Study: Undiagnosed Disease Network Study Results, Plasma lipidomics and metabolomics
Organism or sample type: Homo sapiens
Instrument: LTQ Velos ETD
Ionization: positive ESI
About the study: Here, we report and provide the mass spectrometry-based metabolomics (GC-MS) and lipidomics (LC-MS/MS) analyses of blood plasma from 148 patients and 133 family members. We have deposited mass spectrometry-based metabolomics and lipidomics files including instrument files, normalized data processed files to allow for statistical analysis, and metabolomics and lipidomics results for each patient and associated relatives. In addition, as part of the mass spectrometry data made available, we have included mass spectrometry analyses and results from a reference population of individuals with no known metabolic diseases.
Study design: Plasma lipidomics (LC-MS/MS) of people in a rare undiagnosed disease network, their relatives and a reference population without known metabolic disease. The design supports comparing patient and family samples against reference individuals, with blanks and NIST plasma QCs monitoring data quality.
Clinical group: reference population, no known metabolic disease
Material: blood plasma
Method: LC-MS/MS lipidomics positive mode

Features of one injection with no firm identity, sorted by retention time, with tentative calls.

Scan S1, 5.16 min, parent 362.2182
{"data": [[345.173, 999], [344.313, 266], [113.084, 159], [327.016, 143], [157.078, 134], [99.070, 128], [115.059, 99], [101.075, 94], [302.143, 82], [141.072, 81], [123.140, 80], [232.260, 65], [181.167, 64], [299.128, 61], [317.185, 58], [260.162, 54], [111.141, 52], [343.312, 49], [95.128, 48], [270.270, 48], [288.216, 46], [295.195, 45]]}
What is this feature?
Composition C17H32NO7+; not identified further. This scan alone may not settle the call. Some main peaks are unassigned, so the spectrum may be mixed.

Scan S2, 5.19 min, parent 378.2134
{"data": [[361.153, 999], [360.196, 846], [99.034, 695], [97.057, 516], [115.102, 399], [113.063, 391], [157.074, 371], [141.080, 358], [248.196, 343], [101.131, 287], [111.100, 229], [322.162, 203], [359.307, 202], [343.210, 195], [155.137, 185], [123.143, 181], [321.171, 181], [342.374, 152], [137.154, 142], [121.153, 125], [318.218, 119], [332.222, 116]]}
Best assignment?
Ion formula probably C17H32NO8+. This scan alone may not settle the call. Some main peaks are unassigned, so the spectrum may be mixed.

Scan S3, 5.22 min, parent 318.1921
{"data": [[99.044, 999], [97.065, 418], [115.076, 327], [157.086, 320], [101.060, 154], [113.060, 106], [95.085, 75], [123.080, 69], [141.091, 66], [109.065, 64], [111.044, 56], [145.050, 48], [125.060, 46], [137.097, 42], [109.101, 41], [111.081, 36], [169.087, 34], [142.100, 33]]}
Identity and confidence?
Likely formula C15H24O6 ([M+NH4]+, ion C15H28NO6+). (p = 0.87).
Candidates for C15H24O6 [M+NH4]+, with the chance of each: CC=COC1C(C2COC(C)(C)O2)OC2OC(C)(C)OC21, p=0.11; something else, p=0.89
Peaks: 95.085 C7H11+; 97.065 C6H9O+; 99.044 C5H7O2+; 101.060 C5H9O2+; 109.065 C7H9O+; 109.101 C8H13+; 111.044 C6H7O2+; 113.060 C6H9O2+; 115.076 C6H11O2+; 123.080 C8H11O+; 125.060 C7H9O2+; 137.097 C9H13O+; 141.091 C8H13O2+; 145.050 C6H9O4+; 157.086 C8H13O3+

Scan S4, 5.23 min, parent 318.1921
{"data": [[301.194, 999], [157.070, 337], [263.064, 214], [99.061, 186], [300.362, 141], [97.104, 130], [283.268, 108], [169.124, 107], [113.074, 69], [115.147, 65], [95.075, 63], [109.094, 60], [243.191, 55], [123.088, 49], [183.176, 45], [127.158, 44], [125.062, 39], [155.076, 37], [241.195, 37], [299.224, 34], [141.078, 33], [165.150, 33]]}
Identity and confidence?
Composition C15H28NO6+; not identified further. This scan alone may not settle the call. Some main peaks are unassigned, so the spectrum may be mixed.

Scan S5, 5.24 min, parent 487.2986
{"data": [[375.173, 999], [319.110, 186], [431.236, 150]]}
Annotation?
Tentatively CC(C)(C)c1cc2c(c(C(C)(C)C)c1)OP(=O)(O)Oc1c(cc(C(C)(C)C)cc1C(C)(C)C)C2 (C29H43O4P, [M+H]+). Class: Organic phosphoric acids and derivatives. (p = 0.54).
Candidates for C29H43O4P [M+H]+, with the chance of each: CC(C)(C)c1cc2c(c(C(C)(C)C)c1)OP(=O)(O)Oc1c(cc(C(C)(C)C)cc1C(C)(C)C)C2, p=0.54; CC(C)(C)c1ccc2c(C(C)(C)C)c1Cc1c(C(C)(C)C)ccc(c1C(C)(C)C)OP(=O)(O)O2, p=0.04; COP1(=O)Oc2c(cc(C(C)(C)C)cc2C(C)(C)C)-c2cc(C(C)(C)C)cc(C(C)(C)C)c2O1, p=0.04; CC(C)(C)c1cc2c(c(C(C)(C)C)c1)Cc1c(cc(C(C)(C)C)cc1C(C)(C)C)OP(=O)(O)O2, p=0.04; something else, p=0.34
Peaks: 319.110 C17H20O4P+; 375.173 C21H28O4P+; 431.236 C25H36O4P+ (loss of C4H8)

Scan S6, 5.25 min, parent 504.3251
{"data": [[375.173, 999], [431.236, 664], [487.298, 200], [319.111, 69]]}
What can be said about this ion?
Ion formula probably C29H47NO4P+. (p = 0.59).
Candidates for C29H43O4P [M+NH4]+, with the chance of each: CC(C)(C)c1cc2c(c(C(C)(C)C)c1)OP(=O)(O)Oc1c(cc(C(C)(C)C)cc1C(C)(C)C)C2, p=0.47; something else, p=0.53
Peaks: 319.111 C17H20O4P+; 375.173 C21H28O4P+; 431.236 C25H36O4P+ (loss of C4H11N); 487.298 C29H44O4P+ (loss of NH3)

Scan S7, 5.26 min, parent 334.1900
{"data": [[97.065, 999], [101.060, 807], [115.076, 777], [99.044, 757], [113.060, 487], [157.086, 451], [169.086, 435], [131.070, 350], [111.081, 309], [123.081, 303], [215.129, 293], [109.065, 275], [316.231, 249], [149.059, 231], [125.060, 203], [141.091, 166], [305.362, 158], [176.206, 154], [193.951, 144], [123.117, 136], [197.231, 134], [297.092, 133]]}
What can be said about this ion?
Small ions: 141.091 C8H13O2+, 125.060 C7H9O2+, 123.117 C9H15+, 123.081 C8H11O+, 115.076 C6H11O2+, 111.081 C7H11O+, 101.060 C5H9O2+, 99.044 C5H7O2+, 97.065 C6H9O+.

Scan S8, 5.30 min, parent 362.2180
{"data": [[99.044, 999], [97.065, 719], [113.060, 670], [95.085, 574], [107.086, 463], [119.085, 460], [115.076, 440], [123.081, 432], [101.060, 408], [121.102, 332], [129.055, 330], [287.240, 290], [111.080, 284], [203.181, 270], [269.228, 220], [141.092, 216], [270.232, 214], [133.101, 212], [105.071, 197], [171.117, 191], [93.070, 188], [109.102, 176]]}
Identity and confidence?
Ion formula probably C17H32NO7+. (p = 0.54).
Peaks: 93.070 C7H9+; 95.085 C7H11+; 97.065 C6H9O+; 99.044 C5H7O2+; 101.060 C5H9O2+; 105.071 C8H9+; 107.086 C8H11+; 109.102 C8H13+; 111.080 C7H11O+; 113.060 C6H9O2+; 115.076 C6H11O2+; 119.085 C9H11+; 121.102 C9H13+; 123.081 C8H11O+; 129.055 C6H9O3+; 133.101 C10H13+; 141.092 C8H13O2+; 171.117 C13H15+; 203.181 C15H23+

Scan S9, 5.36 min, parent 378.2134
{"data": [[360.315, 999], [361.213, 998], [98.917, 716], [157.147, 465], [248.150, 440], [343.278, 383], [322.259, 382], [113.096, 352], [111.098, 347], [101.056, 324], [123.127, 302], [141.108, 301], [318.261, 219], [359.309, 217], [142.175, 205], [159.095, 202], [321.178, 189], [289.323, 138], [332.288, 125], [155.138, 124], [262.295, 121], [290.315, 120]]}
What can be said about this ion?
Ion formula probably C17H32NO8+. This scan alone may not settle the call. Some main peaks are unassigned, so the spectrum may be mixed.

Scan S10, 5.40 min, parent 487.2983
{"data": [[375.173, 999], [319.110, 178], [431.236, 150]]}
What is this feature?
Tentatively CC(C)(C)c1cc2c(c(C(C)(C)C)c1)OP(=O)(O)Oc1c(cc(C(C)(C)C)cc1C(C)(C)C)C2 (C29H43O4P, [M+H]+). Class: Organic phosphoric acids and derivatives. (p = 0.54).
Candidates for C29H43O4P [M+H]+, with the chance of each: CC(C)(C)c1cc2c(c(C(C)(C)C)c1)OP(=O)(O)Oc1c(cc(C(C)(C)C)cc1C(C)(C)C)C2, p=0.54; CC(C)(C)c1ccc2c(C(C)(C)C)c1Cc1c(C(C)(C)C)ccc(c1C(C)(C)C)OP(=O)(O)O2, p=0.04; COP1(=O)Oc2c(cc(C(C)(C)C)cc2C(C)(C)C)-c2cc(C(C)(C)C)cc(C(C)(C)C)c2O1, p=0.04; CC(C)(C)c1cc2c(c(C(C)(C)C)c1)Cc1c(cc(C(C)(C)C)cc1C(C)(C)C)OP(=O)(O)O2, p=0.04; something else, p=0.34
Peaks: 319.110 C17H20O4P+; 375.173 C21H28O4P+; 431.236 C25H36O4P+ (loss of C4H8)

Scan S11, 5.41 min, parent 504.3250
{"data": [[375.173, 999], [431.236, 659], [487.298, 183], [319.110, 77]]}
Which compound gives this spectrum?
Ion formula probably C29H47NO4P+. (p = 0.59).
Candidates for C29H43O4P [M+NH4]+, with the chance of each: CC(C)(C)c1cc2c(c(C(C)(C)C)c1)OP(=O)(O)Oc1c(cc(C(C)(C)C)cc1C(C)(C)C)C2, p=0.47; something else, p=0.53
Peaks: 319.110 C17H20O4P+; 375.173 C21H28O4P+; 431.236 C25H36O4P+ (loss of C4H11N); 487.298 C29H44O4P+ (loss of NH3)

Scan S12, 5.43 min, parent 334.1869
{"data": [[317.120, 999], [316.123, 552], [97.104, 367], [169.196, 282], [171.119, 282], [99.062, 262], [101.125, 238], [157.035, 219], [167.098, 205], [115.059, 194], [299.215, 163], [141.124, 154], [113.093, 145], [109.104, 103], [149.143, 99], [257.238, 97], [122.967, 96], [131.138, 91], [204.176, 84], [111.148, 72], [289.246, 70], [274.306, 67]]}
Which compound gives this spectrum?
Composition C15H28NO7+; not identified further. This scan alone may not settle the call. Some main peaks are unassigned, so the spectrum may be mixed.

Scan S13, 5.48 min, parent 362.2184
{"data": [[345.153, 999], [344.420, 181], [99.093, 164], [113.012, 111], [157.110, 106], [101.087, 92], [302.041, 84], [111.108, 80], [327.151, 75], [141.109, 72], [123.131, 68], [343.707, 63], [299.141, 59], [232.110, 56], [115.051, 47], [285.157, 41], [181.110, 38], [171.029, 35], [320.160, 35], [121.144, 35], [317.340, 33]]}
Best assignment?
Composition C17H32NO7+; not identified further. This scan alone may not settle the call. Some main peaks are unassigned, so the spectrum may be mixed.

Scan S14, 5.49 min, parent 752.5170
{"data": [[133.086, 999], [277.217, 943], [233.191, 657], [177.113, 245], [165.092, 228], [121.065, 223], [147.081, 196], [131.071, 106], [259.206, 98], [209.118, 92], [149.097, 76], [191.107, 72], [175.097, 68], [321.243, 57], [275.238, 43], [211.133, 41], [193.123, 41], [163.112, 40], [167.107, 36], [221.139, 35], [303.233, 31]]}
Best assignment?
[M+NH4]+ of C38H70O13; a weak lead is CC(C)(C)CC(C)(C)c1ccc(OCCOCCOCCOCCOCCOCCOCCOCCOCCOCCOCCOCCO)cc1 or something close to it. (p = 0.51).
Candidates for C38H70O13 [M+NH4]+, with the chance of each: CC(C)(C)CC(C)(C)c1ccc(OCCOCCOCCOCCOCCOCCOCCOCCOCCOCCOCCOCCO)cc1, p=0.42; CCCCCCCCc1ccc(OCCOCCOCCOCCOCCOCCOCCOCCOCCOCCOCCOCCO)cc1, p=0.17; something else, p=0.41
Peaks: 121.065 C8H9O+; 131.071 C6H11O3+; 133.086 C6H13O3+; 147.081 C10H11O+; 149.097 C10H13O+; 163.112 C11H15O+; 165.092 C10H13O2+; 175.097 C8H15O4+; 177.113 C8H17O4+; 191.107 C12H15O2+; 193.123 C12H17O2+; 209.118 C12H17O3+; 211.133 C12H19O3+; 233.191 C16H25O+; 259.206 C18H27O+; 275.238 C19H31O+; 277.217 C18H29O2+; 321.243 C20H33O3+

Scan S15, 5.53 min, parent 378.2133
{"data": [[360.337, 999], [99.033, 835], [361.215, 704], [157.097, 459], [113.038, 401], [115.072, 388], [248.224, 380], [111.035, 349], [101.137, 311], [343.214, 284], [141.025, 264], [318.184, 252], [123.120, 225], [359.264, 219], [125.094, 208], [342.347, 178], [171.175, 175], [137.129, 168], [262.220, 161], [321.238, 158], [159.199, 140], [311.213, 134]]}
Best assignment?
Small ions: 171.175 C11H23O+, 113.038 C9H5+.

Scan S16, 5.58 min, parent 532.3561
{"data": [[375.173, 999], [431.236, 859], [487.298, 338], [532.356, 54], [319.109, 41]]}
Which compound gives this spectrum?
Neutral losses: C2H7N to 487.298. Formula candidates: C31H51NO4P+ 0.42.

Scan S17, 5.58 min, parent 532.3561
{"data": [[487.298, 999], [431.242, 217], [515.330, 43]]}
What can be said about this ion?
Neutral losses: C2H7N to 487.298. Formula candidates: C30H50N3O3S+ 0.15.

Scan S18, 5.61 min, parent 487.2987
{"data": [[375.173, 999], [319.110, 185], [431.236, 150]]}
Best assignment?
Tentatively CC(C)(C)c1cc2c(c(C(C)(C)C)c1)OP(=O)(O)Oc1c(cc(C(C)(C)C)cc1C(C)(C)C)C2 (C29H43O4P, [M+H]+). Class: Organic phosphoric acids and derivatives. (p = 0.54).
Candidates for C29H43O4P [M+H]+, with the chance of each: CC(C)(C)c1cc2c(c(C(C)(C)C)c1)OP(=O)(O)Oc1c(cc(C(C)(C)C)cc1C(C)(C)C)C2, p=0.54; CC(C)(C)c1ccc2c(C(C)(C)C)c1Cc1c(C(C)(C)C)ccc(c1C(C)(C)C)OP(=O)(O)O2, p=0.04; COP1(=O)Oc2c(cc(C(C)(C)C)cc2C(C)(C)C)-c2cc(C(C)(C)C)cc(C(C)(C)C)c2O1, p=0.04; CC(C)(C)c1cc2c(c(C(C)(C)C)c1)Cc1c(cc(C(C)(C)C)cc1C(C)(C)C)OP(=O)(O)O2, p=0.04; something else, p=0.34
Peaks: 319.110 C17H20O4P+; 375.173 C21H28O4P+; 431.236 C25H36O4P+ (loss of C4H8)

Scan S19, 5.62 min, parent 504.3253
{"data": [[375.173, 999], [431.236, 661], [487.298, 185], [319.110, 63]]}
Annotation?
Ion formula probably C29H47NO4P+. (p = 0.59).
Candidates for C29H43O4P [M+NH4]+, with the chance of each: CC(C)(C)c1cc2c(c(C(C)(C)C)c1)OP(=O)(O)Oc1c(cc(C(C)(C)C)cc1C(C)(C)C)C2, p=0.47; something else, p=0.53
Peaks: 319.110 C17H20O4P+; 375.173 C21H28O4P+; 431.236 C25H36O4P+ (loss of C4H11N); 487.298 C29H44O4P+ (loss of NH3)

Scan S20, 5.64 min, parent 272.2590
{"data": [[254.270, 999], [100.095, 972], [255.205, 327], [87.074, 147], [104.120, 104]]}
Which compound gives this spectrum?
Composition C16H34NO2+; not identified further.

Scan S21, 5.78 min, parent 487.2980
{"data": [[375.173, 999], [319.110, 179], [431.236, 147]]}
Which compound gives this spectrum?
Tentatively CC(C)(C)c1cc2c(c(C(C)(C)C)c1)OP(=O)(O)Oc1c(cc(C(C)(C)C)cc1C(C)(C)C)C2 (C29H43O4P, [M+H]+). (p = 0.54).
Candidates for C29H43O4P [M+H]+, with the chance of each: CC(C)(C)c1cc2c(c(C(C)(C)C)c1)OP(=O)(O)Oc1c(cc(C(C)(C)C)cc1C(C)(C)C)C2, p=0.54; CC(C)(C)c1ccc2c(C(C)(C)C)c1Cc1c(C(C)(C)C)ccc(c1C(C)(C)C)OP(=O)(O)O2, p=0.04; COP1(=O)Oc2c(cc(C(C)(C)C)cc2C(C)(C)C)-c2cc(C(C)(C)C)cc(C(C)(C)C)c2O1, p=0.04; CC(C)(C)c1cc2c(c(C(C)(C)C)c1)Cc1c(cc(C(C)(C)C)cc1C(C)(C)C)OP(=O)(O)O2, p=0.04; something else, p=0.34
Peaks: 319.110 C17H20O4P+; 375.173 C21H28O4P+; 431.236 C25H36O4P+ (loss of C4H8)

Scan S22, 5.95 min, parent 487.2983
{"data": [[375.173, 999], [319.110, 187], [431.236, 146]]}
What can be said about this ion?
Tentatively CC(C)(C)c1cc2c(c(C(C)(C)C)c1)OP(=O)(O)Oc1c(cc(C(C)(C)C)cc1C(C)(C)C)C2 (C29H43O4P, [M+H]+). Class: Organic phosphoric acids and derivatives. (p = 0.54).
Candidates for C29H43O4P [M+H]+, with the chance of each: CC(C)(C)c1cc2c(c(C(C)(C)C)c1)OP(=O)(O)Oc1c(cc(C(C)(C)C)cc1C(C)(C)C)C2, p=0.54; CC(C)(C)c1ccc2c(C(C)(C)C)c1Cc1c(C(C)(C)C)ccc(c1C(C)(C)C)OP(=O)(O)O2, p=0.04; COP1(=O)Oc2c(cc(C(C)(C)C)cc2C(C)(C)C)-c2cc(C(C)(C)C)cc(C(C)(C)C)c2O1, p=0.04; CC(C)(C)c1cc2c(c(C(C)(C)C)c1)Cc1c(cc(C(C)(C)C)cc1C(C)(C)C)OP(=O)(O)O2, p=0.04; something else, p=0.34
Peaks: 319.110 C17H20O4P+; 375.173 C21H28O4P+; 431.236 C25H36O4P+ (loss of C4H8)
